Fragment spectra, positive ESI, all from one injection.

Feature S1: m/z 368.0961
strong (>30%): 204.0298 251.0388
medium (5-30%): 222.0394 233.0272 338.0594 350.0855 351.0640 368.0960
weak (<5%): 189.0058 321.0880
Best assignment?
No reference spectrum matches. Formula: undetermined. Losses from the precursor: H2O to 350.0855, C6H10O4 to 222.0394. Elutes at 8.4 min.

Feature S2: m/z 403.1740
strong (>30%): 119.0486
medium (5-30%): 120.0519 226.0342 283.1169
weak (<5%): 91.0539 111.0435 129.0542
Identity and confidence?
Likely formula C22H26O7 ([M+H]+, ion C22H27O7+). Likely class: Benzene and substituted derivatives. Elutes at 8.6 min.
Annotated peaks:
- 91.0539 = C7H7+
- 111.0435 = C6H7O2+
- 119.0486 = C8H7O+
- 129.0542 = C6H9O3+
- 283.1169 = C14H19O6+

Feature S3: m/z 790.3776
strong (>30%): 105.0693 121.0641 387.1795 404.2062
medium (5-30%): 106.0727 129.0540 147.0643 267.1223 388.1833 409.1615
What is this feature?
Tentative composition C44H56NO12+. This ion alone may not settle the call. Elutes at 9.1 min.
Annotated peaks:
- 105.0693 = C8H9+
- 121.0641 = C8H9O+
- 129.0540 = C6H9O3+
- 147.0643 = C6H11O4+
- 267.1223 = C14H19O5+
- 387.1795 = C22H27O6+
- 404.2062 = C22H30NO6+
- 409.1615 = C24H25O6+

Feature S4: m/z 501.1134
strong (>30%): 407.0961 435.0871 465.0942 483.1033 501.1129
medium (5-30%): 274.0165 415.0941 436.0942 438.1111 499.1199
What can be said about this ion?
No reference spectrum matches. Ranked ion formulas (unconfirmed): C21H21ClF3N4O5+ 0.16. Losses from the precursor: H2O to 483.1033, 2 H2O to 465.0942. Elutes at 9.0 min.

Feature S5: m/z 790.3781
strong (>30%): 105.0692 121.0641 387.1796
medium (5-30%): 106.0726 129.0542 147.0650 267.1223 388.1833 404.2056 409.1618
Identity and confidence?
Tentative composition C44H56NO12+. This ion alone may not settle the call. Elutes at 9.1 min.
Annotated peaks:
- 105.0692 = C8H9+
- 121.0641 = C8H9O+
- 129.0542 = C6H9O3+
- 147.0650 = C6H11O4+
- 267.1223 = C14H19O5+
- 387.1796 = C22H27O6+
- 404.2056 = C22H30NO6+
- 409.1618 = C24H25O6+

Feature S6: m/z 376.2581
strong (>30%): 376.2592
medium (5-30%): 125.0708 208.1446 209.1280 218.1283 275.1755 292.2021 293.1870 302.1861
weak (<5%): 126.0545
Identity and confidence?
[M+H]+ of C21H33N3O3, probably CC(C)(C)C(=O)Nc1cc(NC(=O)C(C)(C)C)cc(NC(=O)C(C)(C)C)c1. Likely class: Benzene and substituted derivatives. Elutes at 9.5 min.
Annotated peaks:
- 125.0708 = C6H9N2O+
- 126.0545 = C6H8NO2+
- 208.1446 = C11H18N3O+
- 209.1280 = C11H17N2O2+
- 218.1283 = C12H16N3O+
- 275.1755 = C16H23N2O2+ (*c1cc(NC(=O)C(C)(C)C)cc(NC(=O)C(C)(C)C)c1)
- 292.2021 = C16H26N3O2+ (*Nc1cc(NC(=O)C(C)(C)C)cc(NC(=O)C(C)(C)C)c1)
- 293.1870 = C16H25N2O3+ (C5H9N lost)
- 302.1861 = C17H24N3O2+ (C4H10O lost)
- 376.2592 = C21H34N3O3+ precursor
Candidates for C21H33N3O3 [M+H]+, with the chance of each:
- 0.71 CC(C)(C)C(=O)Nc1cc(NC(=O)C(C)(C)C)cc(NC(=O)C(C)(C)C)c1
- 0.29 other

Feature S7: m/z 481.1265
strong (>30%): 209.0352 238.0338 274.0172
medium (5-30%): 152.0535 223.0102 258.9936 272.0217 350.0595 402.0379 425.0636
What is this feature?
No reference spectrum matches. Ranked ion formulas (unconfirmed): C21H25N2O9S+ 0.13. Losses from the precursor: C4H8 to 425.0636. Elutes at 8.9 min.

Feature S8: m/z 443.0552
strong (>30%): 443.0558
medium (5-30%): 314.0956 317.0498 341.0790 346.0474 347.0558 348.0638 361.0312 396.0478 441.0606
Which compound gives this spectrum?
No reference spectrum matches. Ranked ion formulas (unconfirmed): C17H16FN2O9S+ 0.20. Elutes at 8.3 min.

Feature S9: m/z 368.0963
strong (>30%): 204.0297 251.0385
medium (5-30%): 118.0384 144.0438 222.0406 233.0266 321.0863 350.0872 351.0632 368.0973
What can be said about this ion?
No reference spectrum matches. Ranked ion formulas (unconfirmed): C17H22NO4S2+ 0.11. Elutes at 8.4 min.

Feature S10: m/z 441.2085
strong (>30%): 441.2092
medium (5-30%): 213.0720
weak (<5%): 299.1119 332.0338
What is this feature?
Likely formula C20H34O9 ([M+Na]+, ion C20H34NaO9+). A better scan would help confirm this. Elutes at 9.4 min.
Annotated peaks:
- 213.0720 = C8H14NaO5+
- 299.1119 = C14H19O7+
- 441.2092 = C20H34NaO9+ precursor

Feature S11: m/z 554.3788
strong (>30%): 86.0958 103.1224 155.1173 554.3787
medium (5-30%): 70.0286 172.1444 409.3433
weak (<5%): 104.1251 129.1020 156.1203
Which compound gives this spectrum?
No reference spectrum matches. Ranked ion formulas (unconfirmed): C29H52N3O7+ 0.20. By mass alone: 103.1224 C5H15N2+, 86.0958 C5H12N+, 70.0286 C3H4NO+. Commonly read as 86.0958 (leucine or isoleucine immonium), though other structures fit. Elutes at 9.2 min.

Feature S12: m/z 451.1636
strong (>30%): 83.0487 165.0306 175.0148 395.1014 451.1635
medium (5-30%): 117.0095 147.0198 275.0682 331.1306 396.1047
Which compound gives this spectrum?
Tentative composition C19H33O8P2+. Elutes at 8.3 min.
Annotated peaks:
- 83.0487 = C5H7O+
- 147.0198 = C5H8O3P+
- 165.0306 = C5H10O4P+
- 175.0148 = C6H8O4P+
- 395.1014 = C15H25O8P2+ (C4H8 lost)
- 451.1635 = C19H33O8P2+ precursor

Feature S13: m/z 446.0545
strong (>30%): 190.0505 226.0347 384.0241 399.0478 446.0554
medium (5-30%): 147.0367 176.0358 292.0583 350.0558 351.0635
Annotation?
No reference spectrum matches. Ranked ion formulas (unconfirmed): C20H18NO7P2+ 0.33. Elutes at 9.3 min.

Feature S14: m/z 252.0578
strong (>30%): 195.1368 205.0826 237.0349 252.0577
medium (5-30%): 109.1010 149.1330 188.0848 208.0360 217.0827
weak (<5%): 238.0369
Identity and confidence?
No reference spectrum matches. Formula: undetermined. Elutes at 8.4 min.

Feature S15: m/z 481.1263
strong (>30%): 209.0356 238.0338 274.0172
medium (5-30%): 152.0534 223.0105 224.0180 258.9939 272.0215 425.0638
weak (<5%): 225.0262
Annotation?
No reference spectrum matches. Ranked ion formulas (unconfirmed): C21H25N2O9S+ 0.13. Losses from the precursor: C4H8 to 425.0638. Elutes at 8.8 min.

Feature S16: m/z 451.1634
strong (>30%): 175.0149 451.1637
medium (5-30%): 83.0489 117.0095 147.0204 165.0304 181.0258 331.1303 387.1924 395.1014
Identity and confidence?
Tentative composition C19H33O8P2+. Elutes at 8.6 min.
Annotated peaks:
- 83.0489 = C5H7O+
- 147.0204 = C5H8O3P+
- 165.0304 = C5H10O4P+
- 175.0149 = C6H8O4P+
- 181.0258 = C5H10O5P+
- 395.1014 = C15H25O8P2+ (C4H8 lost)
- 451.1637 = C19H33O8P2+ precursor

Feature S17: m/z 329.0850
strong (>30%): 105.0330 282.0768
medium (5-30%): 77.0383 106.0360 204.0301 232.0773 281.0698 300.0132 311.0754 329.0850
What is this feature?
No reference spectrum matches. Formula: undetermined. Losses from the precursor: H2O to 311.0754. By mass alone: 77.0383 C6H5+. Elutes at 8.1 min.

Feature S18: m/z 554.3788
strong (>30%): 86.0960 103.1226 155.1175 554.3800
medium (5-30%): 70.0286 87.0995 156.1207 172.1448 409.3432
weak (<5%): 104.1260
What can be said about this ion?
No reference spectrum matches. Ranked ion formulas (unconfirmed): C29H52N3O7+ 0.23. By mass alone: 103.1226 C5H15N2+, 86.0960 C5H12N+, 70.0286 C3H4NO+. Commonly read as 86.0960 (leucine or isoleucine immonium), though other structures fit. Elutes at 9.3 min.

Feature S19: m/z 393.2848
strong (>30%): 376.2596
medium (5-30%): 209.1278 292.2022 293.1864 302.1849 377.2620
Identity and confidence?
[M+NH4]+ of C21H33N3O3; best candidate, uncertain: CC(C)(C)C(=O)Nc1cc(NC(=O)C(C)(C)C)cc(NC(=O)C(C)(C)C)c1. Likely class: Benzene and substituted derivatives. Elutes at 9.5 min.
Annotated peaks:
- 209.1278 = C11H17N2O2+
- 292.2022 = C16H26N3O2+
- 293.1864 = C16H25N2O3+
- 302.1849 = C19H26O3+•
- 376.2596 = C21H34N3O3+ (NH3 lost)
Candidates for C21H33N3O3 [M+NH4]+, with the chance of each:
- 0.67 CC(C)(C)C(=O)Nc1cc(NC(=O)C(C)(C)C)cc(NC(=O)C(C)(C)C)c1
- 0.05 N-[3,5-bis(2-methylbutanoylamino)phenyl]-2-methylbutanamide, CCC(C)C(=O)Nc1cc(NC(=O)C(C)CC)cc(NC(=O)C(C)CC)c1
- 0.28 other

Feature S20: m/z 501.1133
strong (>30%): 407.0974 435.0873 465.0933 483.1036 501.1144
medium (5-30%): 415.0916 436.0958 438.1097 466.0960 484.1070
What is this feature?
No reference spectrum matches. Formula: undetermined. Losses from the precursor: H2O to 483.1036, 2 H2O to 465.0933. Elutes at 9.0 min.

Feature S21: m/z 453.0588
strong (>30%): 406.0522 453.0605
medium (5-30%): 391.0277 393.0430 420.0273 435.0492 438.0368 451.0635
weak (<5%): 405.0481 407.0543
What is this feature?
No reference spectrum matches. Formula: undetermined. Losses from the precursor: H2O to 435.0492. Elutes at 8.6 min.

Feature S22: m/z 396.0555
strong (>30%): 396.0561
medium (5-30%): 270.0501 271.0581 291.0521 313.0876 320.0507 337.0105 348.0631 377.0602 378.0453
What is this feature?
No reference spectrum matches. Formula: undetermined. Losses from the precursor: H2O to 378.0453. Elutes at 8.4 min.

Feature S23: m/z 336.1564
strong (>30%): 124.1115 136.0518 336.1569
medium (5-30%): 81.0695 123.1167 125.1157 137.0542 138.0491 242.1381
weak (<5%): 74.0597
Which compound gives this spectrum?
Tentative composition C15H27ClNO5+. Elutes at 9.5 min.
Annotated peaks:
- 74.0597 = C3H8NO+
- 81.0695 = C6H9+
- 123.1167 = C9H15+
- 124.1115 = C8H14N+
- 136.0518 = C5H11ClNO+
- 242.1381 = C12H20NO4+ (C3H7ClO lost)
- 336.1569 = C15H27ClNO5+ precursor
Candidates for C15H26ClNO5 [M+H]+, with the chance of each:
- 0.15 CC1(C)CC(OC(=O)CCC(=O)O)CC(C)(C)N1OCCCl (in silico)
- 0.85 other

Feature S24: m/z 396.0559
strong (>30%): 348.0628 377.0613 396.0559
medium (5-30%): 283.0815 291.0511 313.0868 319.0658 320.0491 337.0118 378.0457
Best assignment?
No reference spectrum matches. Formula: undetermined. Losses from the precursor: H2O to 378.0457. Elutes at 8.4 min.

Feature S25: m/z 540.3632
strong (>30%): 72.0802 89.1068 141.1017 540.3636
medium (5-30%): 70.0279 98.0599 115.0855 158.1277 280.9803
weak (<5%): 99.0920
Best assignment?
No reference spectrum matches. Ranked ion formulas (unconfirmed): C28H50N3O7+ 0.28. By mass alone: 158.1277 C7H16N3O+, 115.0855 C5H11N2O+, 99.0920 C5H11N2+, 89.1068 C4H13N2+, 72.0802 C4H10N+, 70.0279 C3H4NO+. Elutes at 9.1 min.

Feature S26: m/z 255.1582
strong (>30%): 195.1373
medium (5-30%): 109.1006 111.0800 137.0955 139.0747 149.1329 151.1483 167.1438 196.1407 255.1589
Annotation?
Likely formula C14H22O4 ([M+H]+, ion C14H23O4+). Elutes at 8.3 min.
Annotated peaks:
- 109.1006 = C8H13+
- 111.0800 = C7H11O+
- 137.0955 = C9H13O+
- 139.0747 = C8H11O2+
- 149.1329 = C11H17+
- 151.1483 = C11H19+
- 195.1373 = C12H19O2+ (C2H4O2 lost)
- 255.1589 = C14H23O4+ precursor

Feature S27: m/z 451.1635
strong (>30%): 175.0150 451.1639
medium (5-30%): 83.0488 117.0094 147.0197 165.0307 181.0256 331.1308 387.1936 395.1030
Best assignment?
Tentative composition C19H33O8P2+. Elutes at 8.6 min.
Annotated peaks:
- 83.0488 = C5H7O+
- 147.0197 = C5H8O3P+
- 165.0307 = C5H10O4P+
- 175.0150 = C6H8O4P+
- 181.0256 = C5H10O5P+
- 395.1030 = C15H25O8P2+ (C4H8 lost)
- 451.1639 = C19H33O8P2+ precursor

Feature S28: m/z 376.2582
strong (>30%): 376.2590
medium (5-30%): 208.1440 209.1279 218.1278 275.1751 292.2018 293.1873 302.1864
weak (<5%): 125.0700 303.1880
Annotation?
[M+H]+ of C21H33N3O3, probably CC(C)(C)C(=O)Nc1cc(NC(=O)C(C)(C)C)cc(NC(=O)C(C)(C)C)c1. Likely class: Benzene and substituted derivatives. Elutes at 9.4 min.
Annotated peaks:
- 125.0700 = C6H9N2O+
- 208.1440 = C11H18N3O+
- 209.1279 = C11H17N2O2+
- 218.1278 = C12H16N3O+
- 275.1751 = C16H23N2O2+ (*c1cc(NC(=O)C(C)(C)C)cc(NC(=O)C(C)(C)C)c1)
- 292.2018 = C16H26N3O2+ (*Nc1cc(NC(=O)C(C)(C)C)cc(NC(=O)C(C)(C)C)c1)
- 293.1873 = C19H23N3+•
- 302.1864 = C17H24N3O2+ (C4H10O lost)
- 376.2590 = C21H34N3O3+ precursor
Candidates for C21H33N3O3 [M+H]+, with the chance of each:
- 0.71 CC(C)(C)C(=O)Nc1cc(NC(=O)C(C)(C)C)cc(NC(=O)C(C)(C)C)c1
- 0.29 other

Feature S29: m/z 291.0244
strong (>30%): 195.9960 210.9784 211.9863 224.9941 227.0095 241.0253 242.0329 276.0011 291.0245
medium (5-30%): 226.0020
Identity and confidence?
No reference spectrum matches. Ranked ion formulas (unconfirmed): C8H11F3O6P+ 0.90; C10H12FN2O3S2+ 0.10. Top candidate: [M+H]+ of C8H10F3O6P. If C8H11F3O6P+: peaks explained: 241.0253 C7H11FO6P+, 227.0095 C6H9FO6P+, 224.9941 C6H7FO6P+, 210.9784 C5H5FO6P+. Losses from the precursor: CH2O2 + H2O to 227.0095. Elutes at 8.2 min.

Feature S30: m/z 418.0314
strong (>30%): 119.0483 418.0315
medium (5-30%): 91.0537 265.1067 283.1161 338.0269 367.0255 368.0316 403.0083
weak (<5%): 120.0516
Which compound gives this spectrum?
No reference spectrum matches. Ranked ion formulas (unconfirmed): C19H13ClNO8+ 0.18; C18H13NO9P+ 0.10. By mass alone: 91.0537 C7H7+. Elutes at 8.1 min.

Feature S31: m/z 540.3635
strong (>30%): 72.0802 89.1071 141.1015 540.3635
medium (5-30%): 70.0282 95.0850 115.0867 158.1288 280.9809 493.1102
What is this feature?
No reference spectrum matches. Ranked ion formulas (unconfirmed): C28H50N3O7+ 0.30. By mass alone: 115.0867 C5H11N2O+, 95.0850 C7H11+, 89.1071 C4H13N2+, 72.0802 C4H10N+, 70.0282 C3H4NO+. Elutes at 9.1 min.

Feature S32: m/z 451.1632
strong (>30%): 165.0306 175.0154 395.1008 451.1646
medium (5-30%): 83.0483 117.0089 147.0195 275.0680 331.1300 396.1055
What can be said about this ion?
Tentative composition C19H33O8P2+. Elutes at 8.2 min.
Annotated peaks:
- 83.0483 = C5H7O+
- 147.0195 = C5H8O3P+
- 165.0306 = C5H10O4P+
- 175.0154 = C6H8O4P+
- 395.1008 = C15H25O8P2+ (C4H8 lost)
- 451.1646 = C19H33O8P2+ precursor

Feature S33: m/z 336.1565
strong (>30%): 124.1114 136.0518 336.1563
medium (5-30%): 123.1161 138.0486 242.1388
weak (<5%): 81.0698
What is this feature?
Tentative composition C15H27ClNO5+. Elutes at 9.5 min.
Annotated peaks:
- 81.0698 = C6H9+
- 123.1161 = C9H15+
- 124.1114 = C8H14N+
- 136.0518 = C5H11ClNO+
- 242.1388 = C12H20NO4+ (C3H7ClO lost)
- 336.1563 = C15H27ClNO5+ precursor
Candidates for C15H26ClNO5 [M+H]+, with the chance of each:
- 0.15 CC1(C)CC(OC(=O)CCC(=O)O)CC(C)(C)N1OCCCl (in silico)
- 0.85 other

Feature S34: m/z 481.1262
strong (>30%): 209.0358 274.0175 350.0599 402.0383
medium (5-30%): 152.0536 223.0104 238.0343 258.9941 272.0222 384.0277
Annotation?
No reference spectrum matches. Ranked ion formulas (unconfirmed): C21H25N2O9S+ 0.15. Elutes at 8.9 min.

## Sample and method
Organism: Burkholderia cenocepacia
MS platform: impact II
Genotype: wild type
Strain: J2315
Method: positive mode, impact II
Extract: ethyl acetate
Medium: M9 minimal medium
Project: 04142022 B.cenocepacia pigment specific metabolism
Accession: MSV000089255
